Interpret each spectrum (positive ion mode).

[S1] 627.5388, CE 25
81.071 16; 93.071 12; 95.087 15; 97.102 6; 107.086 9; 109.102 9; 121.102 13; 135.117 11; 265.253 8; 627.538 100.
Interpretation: C41H71O4+; most likely C41H72O5 as [M+H-H2O]+. No structure assigned. Retention 8.5 min.
Assigned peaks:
  627.538 precursor
  135.117 C10H15+
  121.102 C9H13+
  109.102 C8H13+
  107.086 C8H11+
  97.102 C7H13+
  95.087 C7H11+
  93.071 C7H9+
  81.071 C6H9+

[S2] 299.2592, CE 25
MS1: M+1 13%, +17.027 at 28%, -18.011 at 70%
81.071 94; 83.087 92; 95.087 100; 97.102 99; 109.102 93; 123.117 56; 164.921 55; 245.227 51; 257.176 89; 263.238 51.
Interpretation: C18H35O3+; most likely C18H34O3 as [M+H]+. No structure assigned. Retention 8.5 min.
Chance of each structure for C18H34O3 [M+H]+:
  FA 18:1+1O, CCCCCCCCC1OC1CCCCCCCC(=O)O 0.11
  10-Oxooctadecanoic acid, CCCCCCCCC(=O)CCCCCCCCC(=O)O 0.05
  12-Oxooctadecanoic acid, CCCCCCC(=O)CCCCCCCCCCC(=O)O 0.04
  none of these 0.80
Assigned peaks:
  263.238 C18H31O+ (2 H2O lost)
  123.117 C9H15+
  109.102 C8H13+
  97.102 C7H13+
  95.087 C7H11+
  83.087 C6H11+
  81.071 C6H9+

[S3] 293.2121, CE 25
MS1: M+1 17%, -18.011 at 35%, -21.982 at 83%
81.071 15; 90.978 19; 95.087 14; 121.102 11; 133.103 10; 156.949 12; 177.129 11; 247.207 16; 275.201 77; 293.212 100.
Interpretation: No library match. Formula: undetermined. Mass differences fit CH2O2 to 247.207. Low-mass fragments fit 121.102 C9H13+, 95.087 C7H11+, 81.071 C6H9+. Retention 8.5 min.

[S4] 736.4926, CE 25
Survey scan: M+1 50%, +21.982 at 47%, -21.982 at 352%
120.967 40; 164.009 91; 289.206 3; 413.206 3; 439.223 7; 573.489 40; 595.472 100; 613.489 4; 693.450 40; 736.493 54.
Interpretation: Ion formula C39H72NNaO8P+; adduct and structure open. Retention 8.5 min.
Assigned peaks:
  736.493 precursor
  693.450 C37H67NaO8P+ (C2H5N lost)
  573.489 C35H66NaO4+
  164.009 C2H8NNaO4P+

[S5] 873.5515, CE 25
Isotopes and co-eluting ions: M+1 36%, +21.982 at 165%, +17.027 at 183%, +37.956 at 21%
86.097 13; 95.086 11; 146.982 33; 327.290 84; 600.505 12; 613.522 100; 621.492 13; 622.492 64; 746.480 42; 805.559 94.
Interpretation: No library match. Formula: undetermined. Low-mass fragments fit 95.086 C7H11+, 86.097 C5H12N+. Retention 8.5 min.

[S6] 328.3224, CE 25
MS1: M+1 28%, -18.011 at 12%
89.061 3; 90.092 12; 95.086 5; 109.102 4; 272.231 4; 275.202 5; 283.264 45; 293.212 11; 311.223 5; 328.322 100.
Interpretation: Best ion formula, uncertain: C20H42NO2+. This spectrum alone may not be enough to confirm it. Retention 8.6 min.

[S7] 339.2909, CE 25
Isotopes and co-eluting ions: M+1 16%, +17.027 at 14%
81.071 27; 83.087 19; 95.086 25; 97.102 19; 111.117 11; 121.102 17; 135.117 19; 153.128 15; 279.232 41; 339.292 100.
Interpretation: Ion formula C21H39O3+; adduct and structure open. Retention 8.6 min.
Assigned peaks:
  339.292 precursor
  153.128 C10H17O+
  135.117 C10H15+
  121.102 C9H13+
  111.117 C8H15+
  97.102 C7H13+
  95.086 C7H11+
  83.087 C6H11+
  81.071 C6H9+

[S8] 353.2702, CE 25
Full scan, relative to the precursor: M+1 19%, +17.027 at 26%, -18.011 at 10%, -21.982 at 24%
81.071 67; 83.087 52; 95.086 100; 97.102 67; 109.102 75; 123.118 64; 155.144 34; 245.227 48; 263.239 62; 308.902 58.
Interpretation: Best ion formula, uncertain: C21H37O4+. Retention 8.6 min.
Assigned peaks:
  263.239 C18H31O+ (C3H6O3 lost)
  155.144 C10H19O+
  123.118 C9H15+
  109.102 C8H13+
  97.102 C7H13+
  95.086 C7H11+
  83.087 C6H11+
  81.071 C6H9+

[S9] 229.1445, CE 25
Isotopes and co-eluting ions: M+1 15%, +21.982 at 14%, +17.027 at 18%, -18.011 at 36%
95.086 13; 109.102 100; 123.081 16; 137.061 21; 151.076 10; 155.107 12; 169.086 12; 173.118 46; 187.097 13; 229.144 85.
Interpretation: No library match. Formula candidates: C12H21O4+, score 0.75. Top candidate: [M+H]+ of C12H20O4. If C12H21O4+: fragment formulas: 173.118 C9H17O3+, 169.086 C9H13O3+, 151.076 C9H11O2+, 123.081 C8H11O+, 109.102 C8H13+, 95.086 C7H11+. Retention 8.6 min.

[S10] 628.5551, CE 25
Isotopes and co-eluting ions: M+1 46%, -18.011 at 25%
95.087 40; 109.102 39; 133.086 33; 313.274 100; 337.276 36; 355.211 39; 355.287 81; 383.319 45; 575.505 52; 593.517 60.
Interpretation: Best ion formula, uncertain: C37H74NO6+. Retention 8.6 min.

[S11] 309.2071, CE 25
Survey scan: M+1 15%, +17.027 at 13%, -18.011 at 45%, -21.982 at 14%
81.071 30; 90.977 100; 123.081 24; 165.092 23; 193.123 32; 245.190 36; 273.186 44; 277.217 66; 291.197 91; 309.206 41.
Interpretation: Ion formula C18H29O4+; adduct and structure open. Retention 8.6 min.

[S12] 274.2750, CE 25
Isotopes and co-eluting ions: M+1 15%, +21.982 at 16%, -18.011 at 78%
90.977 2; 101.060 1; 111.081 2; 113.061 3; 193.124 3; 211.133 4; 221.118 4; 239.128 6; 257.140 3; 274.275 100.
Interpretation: Best ion formula, uncertain: C16H36NO2+. Retention 8.6 min.

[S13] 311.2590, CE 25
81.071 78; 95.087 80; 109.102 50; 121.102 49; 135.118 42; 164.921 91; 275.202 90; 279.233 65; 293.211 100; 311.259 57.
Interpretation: Ion formula C19H35O3+; adduct and structure open. Possibly formed in the source. The spectrum may be mixed. Retention 8.6 min.

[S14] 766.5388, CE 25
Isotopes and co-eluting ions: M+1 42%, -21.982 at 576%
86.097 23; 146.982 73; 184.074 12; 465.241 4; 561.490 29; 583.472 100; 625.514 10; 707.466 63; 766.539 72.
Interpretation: Ion formula C41H78NNaO8P+; adduct and structure open. Retention 8.7 min.

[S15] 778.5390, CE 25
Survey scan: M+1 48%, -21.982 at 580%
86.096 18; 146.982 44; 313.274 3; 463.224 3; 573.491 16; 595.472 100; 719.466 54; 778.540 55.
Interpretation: Best ion formula, uncertain: C42H78NNaO8P+. Retention 8.7 min.
Assigned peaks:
  778.540 precursor
  719.466 C39H69NaO8P+ (C3H9N lost)
  146.982 C2H5NaO4P+
  86.096 C5H12N+

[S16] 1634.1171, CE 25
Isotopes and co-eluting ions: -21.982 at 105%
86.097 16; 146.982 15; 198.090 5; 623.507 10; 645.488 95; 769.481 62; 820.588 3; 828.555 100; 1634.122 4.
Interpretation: Best ion formula, uncertain: C92H160N2NaO16P2+. This ion alone may not settle the call. Some main peaks are unassigned, so the spectrum may be mixed. Retention 8.7 min.

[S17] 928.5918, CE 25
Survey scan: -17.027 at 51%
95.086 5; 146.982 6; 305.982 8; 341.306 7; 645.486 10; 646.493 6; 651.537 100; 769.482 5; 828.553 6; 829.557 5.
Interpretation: Tentatively the lipid PI 40:6 (C49H83O13P, [M+NH4]+). This scan alone may not settle the call. Retention 8.8 min.
Assigned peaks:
  651.537 C36H76O7P+
  646.493 C35H68NO9+
  95.086 C7H11+

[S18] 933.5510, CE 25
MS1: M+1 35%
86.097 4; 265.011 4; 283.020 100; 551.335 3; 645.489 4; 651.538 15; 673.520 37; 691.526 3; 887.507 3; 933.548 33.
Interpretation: Ion formula C49H83NaO13P+; adduct and structure open. Retention 8.8 min.

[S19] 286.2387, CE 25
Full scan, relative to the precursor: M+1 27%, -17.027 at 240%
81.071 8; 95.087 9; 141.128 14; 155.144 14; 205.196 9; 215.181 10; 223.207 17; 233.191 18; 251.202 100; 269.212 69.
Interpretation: C16H32NO3+; most likely C16H28O3 as [M+NH4]+. No structure assigned. Retention 8.8 min.

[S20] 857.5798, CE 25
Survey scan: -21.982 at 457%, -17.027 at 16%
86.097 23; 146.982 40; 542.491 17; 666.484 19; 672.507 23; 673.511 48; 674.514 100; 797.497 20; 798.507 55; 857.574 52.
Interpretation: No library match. Formula: undetermined. Mass differences fit C3H9N to 798.507. Low-mass fragments fit 86.097 C5H12N+. Retention 8.9 min.

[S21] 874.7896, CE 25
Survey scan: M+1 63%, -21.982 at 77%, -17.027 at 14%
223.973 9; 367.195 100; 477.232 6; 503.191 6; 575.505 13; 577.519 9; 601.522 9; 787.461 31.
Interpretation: Ion formula C55H104NO6+; adduct and structure open. Retention 8.9 min.

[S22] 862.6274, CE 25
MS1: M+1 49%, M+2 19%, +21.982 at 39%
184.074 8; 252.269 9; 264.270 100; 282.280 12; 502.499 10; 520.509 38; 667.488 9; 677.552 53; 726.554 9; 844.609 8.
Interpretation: Ion formula C46H88NO13+; adduct and structure open. Retention 8.9 min.

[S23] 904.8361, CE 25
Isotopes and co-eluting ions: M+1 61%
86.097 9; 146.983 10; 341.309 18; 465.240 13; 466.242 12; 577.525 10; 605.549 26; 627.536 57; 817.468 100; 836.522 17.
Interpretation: Best ion formula, uncertain: C57H110NO6+. Retention 8.9 min.

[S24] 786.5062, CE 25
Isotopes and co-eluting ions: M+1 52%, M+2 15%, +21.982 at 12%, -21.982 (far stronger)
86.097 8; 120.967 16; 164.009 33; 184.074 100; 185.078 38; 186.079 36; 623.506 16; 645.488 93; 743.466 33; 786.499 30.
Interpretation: Best ion formula, uncertain: C43H74NNaO8P+. Retention 9.0 min.
Assigned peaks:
  186.079 C8H12NO4+
  164.009 C2H8NNaO4P+
  86.097 C5H12N+

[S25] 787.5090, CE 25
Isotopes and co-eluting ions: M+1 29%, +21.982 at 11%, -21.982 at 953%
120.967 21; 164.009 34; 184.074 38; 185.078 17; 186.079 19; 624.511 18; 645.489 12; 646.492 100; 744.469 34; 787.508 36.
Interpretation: Best ion formula, uncertain: C43H74NNaO8P+. What was isolated is the M+1 isotope of that ion. Retention 9.0 min.

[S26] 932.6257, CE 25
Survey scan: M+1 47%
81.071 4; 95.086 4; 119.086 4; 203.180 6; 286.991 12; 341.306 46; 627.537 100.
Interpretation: Best ion formula, uncertain: C49H91NO13P+. This spectrum alone may not be enough to confirm it. Retention 9.0 min.

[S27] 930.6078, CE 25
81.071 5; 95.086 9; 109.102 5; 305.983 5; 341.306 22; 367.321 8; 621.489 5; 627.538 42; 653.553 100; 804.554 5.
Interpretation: C49H89NO13P+; most likely C49H85O13P as [M+NH4]+. No structure assigned. Retention 9.1 min.
Assigned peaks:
  653.553 C36H78O7P+
  627.538 C41H71O4+
  621.489 C34H70O7P+
  109.102 C8H13+
  95.086 C7H11+
  81.071 C6H9+

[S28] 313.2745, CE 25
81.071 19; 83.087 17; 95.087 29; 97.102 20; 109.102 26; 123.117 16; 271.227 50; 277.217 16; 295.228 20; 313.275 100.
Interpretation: Ion formula C19H37O3+; adduct and structure open. Retention 9.1 min.
Assigned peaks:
  313.275 precursor
  123.117 C9H15+
  109.102 C8H13+
  97.102 C7H13+
  95.087 C7H11+
  83.087 C6H11+
  81.071 C6H9+

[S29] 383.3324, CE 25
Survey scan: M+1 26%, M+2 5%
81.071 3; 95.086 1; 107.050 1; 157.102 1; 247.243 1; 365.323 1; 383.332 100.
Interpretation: Tentatively 3,5-cholestadien-7-one, CC(C)CCCC(C)C1CCC2C3C(=O)C=C4C=CCCC4(C)C3CCC12C (C27H42O, [M+H]+). Retention 9.2 min.
Chance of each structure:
  3,5-cholestadien-7-one, CC(C)CCCC(C)C1CCC2C3C(=O)C=C4C=CCCC4(C)C3CCC12C as [M+H]+ 0.51
  CC(C)CCCC(C)C1CCC2C3=CC=C4CC(=O)CCC4(C)C3CCC21C as [M+H]+ 0.13
  7-Oxocholesterol, CC(C)CCCC(C)C1CCC2C3C(=O)C=C4CC(O)CCC4(C)C3CCC12C as [M+H-H2O]+ 0.04
  CC(C)CCCC(C)C1CCC2C3C(C=O)=C4C=CCCC4(C)C3CCC12C as [M+H]+ 0.04
  none of these 0.28
Assigned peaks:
  383.332 precursor
  365.323 C27H41+ (H2O lost)
  247.243 C18H31+
  157.102 C12H13+
  107.050 C7H7O+
  95.086 C7H11+
  81.071 C6H9+

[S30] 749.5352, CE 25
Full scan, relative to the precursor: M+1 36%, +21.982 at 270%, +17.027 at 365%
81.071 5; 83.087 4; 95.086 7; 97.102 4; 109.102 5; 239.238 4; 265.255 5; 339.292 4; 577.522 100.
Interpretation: Ion formula C40H78O10P+; adduct and structure open. Retention 9.2 min.

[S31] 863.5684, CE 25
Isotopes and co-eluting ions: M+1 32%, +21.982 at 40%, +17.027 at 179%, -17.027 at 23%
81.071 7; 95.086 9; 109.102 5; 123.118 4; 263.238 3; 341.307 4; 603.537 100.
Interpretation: Ion formula C45H84O13P+; adduct and structure open. Retention 9.2 min.

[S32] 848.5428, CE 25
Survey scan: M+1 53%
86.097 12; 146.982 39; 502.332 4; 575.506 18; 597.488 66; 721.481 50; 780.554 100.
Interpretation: Best ion formula, uncertain: C45H80NNaO10P+. This ion alone may not settle the call. Retention 9.3 min.

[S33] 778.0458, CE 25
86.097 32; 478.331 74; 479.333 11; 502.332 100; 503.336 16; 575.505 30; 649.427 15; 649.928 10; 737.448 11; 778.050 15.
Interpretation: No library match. Formula: undetermined. Low-mass fragments fit 86.097 C5H12N+. Retention 9.3 min.

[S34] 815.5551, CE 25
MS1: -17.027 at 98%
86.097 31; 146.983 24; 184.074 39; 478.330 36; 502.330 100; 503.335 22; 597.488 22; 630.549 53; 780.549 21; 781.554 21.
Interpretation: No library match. Formula: undetermined. Low-mass fragments fit 86.097 C5H12N+. Retention 9.3 min.

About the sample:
Organism or sample type: Mus musculus
Acquired on: Thermo Q Exactive Plus Orbitrap
Treatment: normal diet
Genotype: wild type
Material: liver
Time: 16 weeks
Method: positive mode, reversed phase C18
This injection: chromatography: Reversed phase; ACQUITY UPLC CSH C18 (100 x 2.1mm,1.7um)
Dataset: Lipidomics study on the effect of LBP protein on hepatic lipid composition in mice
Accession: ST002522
